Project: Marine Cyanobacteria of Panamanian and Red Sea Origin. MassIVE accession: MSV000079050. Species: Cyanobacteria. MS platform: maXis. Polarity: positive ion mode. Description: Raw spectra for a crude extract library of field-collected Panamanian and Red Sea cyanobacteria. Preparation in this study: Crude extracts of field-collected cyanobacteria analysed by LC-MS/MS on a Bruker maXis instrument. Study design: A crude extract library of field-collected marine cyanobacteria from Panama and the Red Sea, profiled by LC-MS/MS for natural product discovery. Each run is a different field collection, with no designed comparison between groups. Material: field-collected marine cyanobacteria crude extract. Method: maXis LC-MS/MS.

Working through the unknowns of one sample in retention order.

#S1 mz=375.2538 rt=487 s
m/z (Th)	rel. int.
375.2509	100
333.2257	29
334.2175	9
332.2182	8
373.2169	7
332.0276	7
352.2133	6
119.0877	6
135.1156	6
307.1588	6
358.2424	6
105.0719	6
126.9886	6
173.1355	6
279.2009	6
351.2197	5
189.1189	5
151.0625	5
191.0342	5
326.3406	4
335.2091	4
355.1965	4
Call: Ion formula probably C23H35O4+. A better scan would help confirm this.

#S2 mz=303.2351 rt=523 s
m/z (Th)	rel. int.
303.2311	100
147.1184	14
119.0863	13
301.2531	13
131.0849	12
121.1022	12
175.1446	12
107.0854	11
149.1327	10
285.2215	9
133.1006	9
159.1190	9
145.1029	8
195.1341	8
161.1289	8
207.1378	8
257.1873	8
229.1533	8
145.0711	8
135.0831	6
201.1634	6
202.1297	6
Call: Ion formula probably C20H31O2+.
Peaks: 107.0854: C8H11+; 119.0863: C9H11+; 121.1022: C9H13+; 131.0849: C10H11+; 133.1006: C10H13+; 145.1029: C11H13+; 147.1184: C11H15+; 149.1327: C11H17+; 201.1634: C15H21+; 207.1378: C13H19O2+ loss of C7H12; 257.1873: C18H25O+ loss of C2H6O; 285.2215: C20H29O+ loss of H2O; 303.2311: C20H31O2+ (precursor)

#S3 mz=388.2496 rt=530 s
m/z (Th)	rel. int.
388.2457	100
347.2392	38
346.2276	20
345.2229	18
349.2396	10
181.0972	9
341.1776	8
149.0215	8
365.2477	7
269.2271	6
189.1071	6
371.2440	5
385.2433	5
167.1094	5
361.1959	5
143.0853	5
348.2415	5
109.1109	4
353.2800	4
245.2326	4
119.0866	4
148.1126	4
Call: Ion formula probably C21H35NNaO4+. This ion alone may not settle the call.
Peaks: 119.0866: C9H11+; 143.0853: C11H11+; 148.1126: C10H14N+; 349.2396: C21H33O4+ loss of H2NNa; 388.2457: C21H35NNaO4+ (precursor)

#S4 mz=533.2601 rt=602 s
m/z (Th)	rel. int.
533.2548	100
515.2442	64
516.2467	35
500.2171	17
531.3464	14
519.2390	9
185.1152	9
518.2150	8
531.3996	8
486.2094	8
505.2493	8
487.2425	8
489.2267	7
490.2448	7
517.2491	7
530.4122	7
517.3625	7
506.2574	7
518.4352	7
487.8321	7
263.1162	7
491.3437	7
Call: Ion formula probably C33H33N4O3+. A better scan would help confirm this.
Peaks: 489.2267: C31H29N4O2+ loss of C2H4O; 490.2448: C32H32N3O2+ loss of HNCO; 515.2442: C33H31N4O2+ loss of H2O; 519.2390: C32H31N4O3+ loss of CH2; 533.2548: C33H33N4O3+ (precursor)

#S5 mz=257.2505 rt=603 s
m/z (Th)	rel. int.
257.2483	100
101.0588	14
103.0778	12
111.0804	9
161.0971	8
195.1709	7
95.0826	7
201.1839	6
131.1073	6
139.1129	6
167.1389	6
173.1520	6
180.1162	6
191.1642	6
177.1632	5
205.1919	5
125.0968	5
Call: Ion C16H33O2+, likely [M+H]+ of C16H32O2; structure open. A better scan would help confirm this.
Peaks: 101.0588: C5H9O2+; 111.0804: C7H11O+; 125.0968: C8H13O+; 131.1073: C7H15O2+; 139.1129: C9H15O+; 173.1520: C10H21O2+ loss of C6H12; 177.1632: C13H21+ loss of C3H12O2; 201.1839: C12H25O2+ loss of C4H8; 257.2483: C16H33O2+ (precursor)
Chance of each structure for C16H32O2 [M+H]+: Hexyl decanoate, CCCCCCCCCC(=O)OCCCCCC 23%; Octyl octanoate, CCCCCCCCOC(=O)CCCCCCC 9%; 4-Methylpentyl 8-methylnonanoate, CC(C)CCCCCCC(=O)OCCCC(C)C 5%; decyl hexanoate, CCCCCCCCCCOC(=O)CCCCC 4%; not listed 59%

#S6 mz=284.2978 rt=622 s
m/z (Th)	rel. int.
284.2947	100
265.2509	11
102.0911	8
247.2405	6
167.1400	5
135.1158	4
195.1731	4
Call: Ion formula probably C18H38NO+. A better scan would help confirm this.

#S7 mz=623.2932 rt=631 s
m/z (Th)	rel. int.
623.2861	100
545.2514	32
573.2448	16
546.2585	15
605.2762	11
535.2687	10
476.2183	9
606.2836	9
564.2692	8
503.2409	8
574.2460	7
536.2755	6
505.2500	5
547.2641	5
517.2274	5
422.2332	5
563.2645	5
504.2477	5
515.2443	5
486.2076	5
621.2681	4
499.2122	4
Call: Ion C36H39N4O6+, likely [M+H]+ of C36H38N4O6; structure open. A better scan would help confirm this.
Peaks: 499.2122: C31H31O6+; 535.2687: C33H35N4O3+ loss of C3H4O3; 545.2514: C34H33N4O3+ loss of C2H6O3; 563.2645: C34H35N4O4+ loss of C2H4O2; 605.2762: C36H37N4O5+ loss of H2O; 623.2861: C36H39N4O6+ (precursor)

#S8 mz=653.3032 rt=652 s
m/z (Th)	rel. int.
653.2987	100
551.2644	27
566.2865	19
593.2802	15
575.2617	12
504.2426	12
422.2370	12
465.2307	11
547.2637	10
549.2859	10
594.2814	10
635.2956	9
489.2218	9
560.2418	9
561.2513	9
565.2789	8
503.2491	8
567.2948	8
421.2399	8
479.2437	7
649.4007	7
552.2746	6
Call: Ion formula probably C37H41N4O7+. A better scan would help confirm this.
Peaks: 551.2644: C33H35N4O4+; 561.2513: C34H33N4O4+ loss of C3H8O3; 565.2789: C34H37N4O4+ loss of C3H4O3; 567.2948: C34H39N4O4+ loss of C3H2O3; 575.2617: C35H35N4O4+ loss of C2H6O3; 593.2802: C35H37N4O5+ loss of C2H4O2; 653.2987: C37H41N4O7+ (precursor)

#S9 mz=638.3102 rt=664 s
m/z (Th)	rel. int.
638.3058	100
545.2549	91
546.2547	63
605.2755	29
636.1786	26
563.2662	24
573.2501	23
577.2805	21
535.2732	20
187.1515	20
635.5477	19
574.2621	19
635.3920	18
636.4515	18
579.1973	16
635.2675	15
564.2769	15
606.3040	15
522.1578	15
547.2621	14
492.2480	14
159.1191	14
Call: Ion C37H41N4O6+, likely [M+H]+ of C37H40N4O6; structure open. What was isolated is the M+1 isotope of that ion.

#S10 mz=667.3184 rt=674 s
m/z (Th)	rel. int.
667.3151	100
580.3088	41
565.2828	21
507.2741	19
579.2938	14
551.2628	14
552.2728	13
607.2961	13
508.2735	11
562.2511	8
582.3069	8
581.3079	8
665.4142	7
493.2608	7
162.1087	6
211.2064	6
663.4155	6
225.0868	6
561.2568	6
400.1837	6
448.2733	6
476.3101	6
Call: Ion C38H43N4O7+, likely [M+H]+ of C38H42N4O7; structure open. A better scan would help confirm this.
Peaks: 211.2064: C14H27O+; 225.0868: C10H13N2O4+; 476.3101: C33H38N3+; 551.2628: C33H35N4O4+; 561.2568: C32H37N2O7+; 562.2511: C31H36N3O7+; 565.2828: C34H37N4O4+; 579.2938: C35H39N4O4+ loss of C3H4O3; 581.3079: C35H41N4O4+ loss of C3H2O3; 607.2961: C36H39N4O5+ loss of C2H4O2; 667.3151: C38H43N4O7+ (precursor)
Chance of each structure for C38H42N4O7 [M+H]+: C=Cc1c(C)c2cc3nc(c4c5nc(cc6[nH]c(cc1[nH]2)c(C)c6CC)C(C)=C5C(=O)OC4(O)C(=O)OCC)C(CCC(=O)OCC)C3C 32%; COC(=O)CCC1=C(C)C2=NC1=CC1=NC(=Cc3[nH]c(c(=C(C)O)c3C)=CC3=NC(=C2)C(CCC(=O)OC)=C3C)C(C)=C1CCC(=O)OC 4%; CCOC(=O)CC(O)=c1c(C)c2[nH]c1=CC1=NC(=CC3=NC(=CC4=NC(=C2)C(C)=C4CCC(=O)OC)C(CCC(=O)OC)=C3C)C(C)=C1C 3%; not listed 61%

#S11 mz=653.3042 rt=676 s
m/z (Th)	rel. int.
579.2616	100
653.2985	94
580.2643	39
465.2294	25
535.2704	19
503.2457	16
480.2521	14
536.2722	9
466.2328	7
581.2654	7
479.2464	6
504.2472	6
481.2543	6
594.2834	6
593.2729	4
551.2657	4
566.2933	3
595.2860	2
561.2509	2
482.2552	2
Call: Ion C37H41N4O7+, likely [M+H]+ of C37H40N4O7; structure open.
Peaks: 579.2616: C34H35N4O5+ loss of C3H6O2; 593.2729: C35H37N4O5+ loss of C2H4O2; 653.2985: C37H41N4O7+ (precursor)
Chance of each structure for C37H40N4O7 [M+H]+: C=Cc1c2[nH]c(c1C)C=C1N=C(C(=C(O)C(=O)OC)C3=NC(=CC4=NC(=C2)C(C)=C4CC)C(C)=C3C(=O)OC)C(CCC(=O)OC)C1C 13%; not listed 87%

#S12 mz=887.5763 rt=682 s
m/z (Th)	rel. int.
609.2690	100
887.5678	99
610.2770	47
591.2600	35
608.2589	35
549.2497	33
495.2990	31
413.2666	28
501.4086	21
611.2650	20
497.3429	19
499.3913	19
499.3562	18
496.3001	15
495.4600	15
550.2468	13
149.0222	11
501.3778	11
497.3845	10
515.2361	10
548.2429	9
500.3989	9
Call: Ion formula probably C55H75N4O6+.
Peaks: 515.2361: C34H31N2O3+; 548.2429: C35H34NO5+; 549.2497: C33H33N4O4+; 591.2600: C35H35N4O5+; 609.2690: C35H37N4O6+; 887.5678: C55H75N4O6+ (precursor)
Chance of each structure for C55H74N4O6 [M+H]+: Bacteriochlorophyll B, CC=C1c2cc3[nH]c4c(c3C)C(=O)C(C(=O)OC)c4c3nc(cc4[nH]c(cc(n2)C1C)c(C(C)=O)c4C)C(C)C3CCC(=O)OCC=C(C)CCCC(C)CCCC(C)CCCC(C)C 24%; C=Cc1c2[nH]c(c1C)C=C1NC(=C3c4[nH]c(c(C)c4C(=O)C3C(=O)OC)C=c3[nH]c(c(C=O)c3CC)=C2)C(CCC(=O)OCC=C(C)CCCC(C)CCCC(C)CCCC(C)C)C1C 5%; not listed 71%

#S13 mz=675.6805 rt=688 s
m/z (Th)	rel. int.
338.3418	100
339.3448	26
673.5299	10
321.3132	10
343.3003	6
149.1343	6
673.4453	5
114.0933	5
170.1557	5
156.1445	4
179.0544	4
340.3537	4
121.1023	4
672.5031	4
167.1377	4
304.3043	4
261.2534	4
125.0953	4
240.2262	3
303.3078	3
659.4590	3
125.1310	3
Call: The ion is C44H87N2O2+. A better scan would help confirm this.
Peaks: 114.0933: C6H12NO+; 121.1023: C9H13+; 149.1343: C11H17+; 170.1557: C10H20NO+; 321.3132: C22H41O+; 338.3418: C22H44NO+; 340.3537: C22H46NO+; 343.3003: C24H39O+

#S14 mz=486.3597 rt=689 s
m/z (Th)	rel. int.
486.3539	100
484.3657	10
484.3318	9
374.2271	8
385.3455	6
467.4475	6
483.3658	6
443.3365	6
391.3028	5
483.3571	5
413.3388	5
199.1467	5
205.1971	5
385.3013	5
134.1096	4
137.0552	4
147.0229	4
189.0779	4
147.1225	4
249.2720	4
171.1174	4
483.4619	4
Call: Ion formula probably C28H49NNaO4+. This ion alone may not settle the call.

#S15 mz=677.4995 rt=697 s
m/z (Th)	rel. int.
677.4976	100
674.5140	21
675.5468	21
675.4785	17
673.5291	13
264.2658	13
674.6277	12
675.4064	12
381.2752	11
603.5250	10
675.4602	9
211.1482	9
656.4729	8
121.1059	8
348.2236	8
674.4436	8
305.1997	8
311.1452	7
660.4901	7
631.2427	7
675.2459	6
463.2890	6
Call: The ion is C38H70NaO8+. This ion alone may not settle the call.

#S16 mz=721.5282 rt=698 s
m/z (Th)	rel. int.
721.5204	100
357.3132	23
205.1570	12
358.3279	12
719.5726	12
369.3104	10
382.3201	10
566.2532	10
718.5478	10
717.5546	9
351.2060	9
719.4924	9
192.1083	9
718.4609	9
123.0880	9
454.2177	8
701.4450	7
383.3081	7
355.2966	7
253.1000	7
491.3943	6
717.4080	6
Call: Ion formula probably C40H74NaO9+. This ion alone may not settle the call.

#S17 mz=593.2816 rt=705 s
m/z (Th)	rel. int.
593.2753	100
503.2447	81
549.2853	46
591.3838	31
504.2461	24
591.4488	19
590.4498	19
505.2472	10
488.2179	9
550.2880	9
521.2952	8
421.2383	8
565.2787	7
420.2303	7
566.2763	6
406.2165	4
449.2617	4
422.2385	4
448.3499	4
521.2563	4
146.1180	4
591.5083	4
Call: Ion formula probably C35H37N4O5+.
Peaks: 146.1180: C7H16NO2+; 449.2617: C31H33N2O+; 503.2447: C32H31N4O2+ loss of C3H6O3; 521.2563: C32H33N4O3+ loss of C3H4O2; 521.2952: C33H37N4O2+ loss of C2O3; 549.2853: C34H37N4O3+ loss of CO2; 565.2787: C34H37N4O4+ loss of CO; 593.2753: C35H37N4O5+ (precursor)
Chance of each structure for C35H36N4O5 [M+H]+: C=Cc1c(C)c2cc3nc(c4c5[nH]c(cc6nc(cc1[nH]2)C(C)=C6CC)c(C)c5C(=O)OC4=O)C(CCC(=O)OCC)C3C (in silico) 10%; not listed 90%

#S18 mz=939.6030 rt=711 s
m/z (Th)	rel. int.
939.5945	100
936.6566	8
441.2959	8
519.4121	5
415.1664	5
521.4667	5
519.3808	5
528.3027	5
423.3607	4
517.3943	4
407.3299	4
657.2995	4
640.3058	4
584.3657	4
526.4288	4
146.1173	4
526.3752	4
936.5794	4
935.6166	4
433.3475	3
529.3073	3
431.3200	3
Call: Ion C56H84NaO10+, likely [M+Na]+ of C56H84O10; structure open. A better scan would help confirm this.
Peaks: 431.3200: C27H43O4+; 517.3943: C32H53O5+; 519.4121: C34H56NaO2+; 657.2995: C37H46NaO9+; 939.5945: C56H84NaO10+ (precursor)
Chance of each structure for C56H84O10 [M+Na]+: CC(C)(C)c1cc(CCC(=O)OCC(CO)(COC(=O)CCc2cc(C(C)(C)C)c(O)c(C(C)(C)C)c2)COC(=O)CCc2cc(C(C)(C)C)c(O)c(C(C)(C)C)c2)cc(C(C)(C)C)c1O 31%; COCC(COC(=O)CCc1cc(C(C)C)c(O)c(C(C)(C)C)c1)(COC(=O)CCc1cc(C(C)(C)C)c(O)c(C(C)(C)C)c1)COC(=O)CCc1cc(C(C)(C)C)c(O)c(C(C)(C)C)c1 5%; not listed 64%

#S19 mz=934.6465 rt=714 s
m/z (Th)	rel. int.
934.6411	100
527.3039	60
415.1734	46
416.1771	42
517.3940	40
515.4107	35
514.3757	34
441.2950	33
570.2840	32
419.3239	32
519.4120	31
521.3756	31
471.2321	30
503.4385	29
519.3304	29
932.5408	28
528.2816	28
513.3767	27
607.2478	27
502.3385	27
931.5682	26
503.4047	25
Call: Ion formula probably C56H88NO10+. This ion alone may not settle the call.
Peaks: 471.2321: C34H31O2+; 502.3385: C26H48NO8+; 503.4047: C32H55O4+; 514.3757: C28H52NO7+; 515.4107: C33H55O4+; 517.3940: C32H53O5+; 519.3304: C30H47O7+; 521.3756: C38H49O+; 527.3039: C31H43O7+; 528.2816: C26H42NO10+; 934.6411: C56H88NO10+ (precursor)

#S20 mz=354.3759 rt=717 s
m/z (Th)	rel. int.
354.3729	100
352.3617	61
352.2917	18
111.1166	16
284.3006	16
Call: The ion is C23H48NO+. A better scan would help confirm this.

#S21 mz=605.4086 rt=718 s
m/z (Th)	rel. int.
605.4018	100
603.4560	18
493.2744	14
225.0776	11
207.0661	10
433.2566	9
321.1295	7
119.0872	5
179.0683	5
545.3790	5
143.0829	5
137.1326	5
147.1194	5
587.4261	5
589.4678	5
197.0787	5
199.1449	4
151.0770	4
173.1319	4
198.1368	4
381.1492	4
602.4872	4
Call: Ion formula probably C33H58NaO8+. A better scan would help confirm this.
Peaks: 119.0872: C9H11+; 137.1326: C10H17+; 151.0770: C9H11O2+; 207.0661: C11H11O4+; 225.0776: C11H13O5+; 381.1492: C17H26NaO8+; 433.2566: C23H38NaO6+; 493.2744: C25H42NaO8+; 545.3790: C31H54NaO6+ loss of C2H4O2; 605.4018: C33H58NaO8+ (precursor)

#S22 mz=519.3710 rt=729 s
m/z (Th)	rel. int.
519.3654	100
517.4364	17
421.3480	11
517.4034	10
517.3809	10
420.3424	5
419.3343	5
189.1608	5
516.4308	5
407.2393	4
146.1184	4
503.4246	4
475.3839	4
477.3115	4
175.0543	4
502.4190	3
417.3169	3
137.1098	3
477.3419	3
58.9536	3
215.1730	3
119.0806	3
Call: Ion formula probably C29H52NaO6+. A better scan would help confirm this.
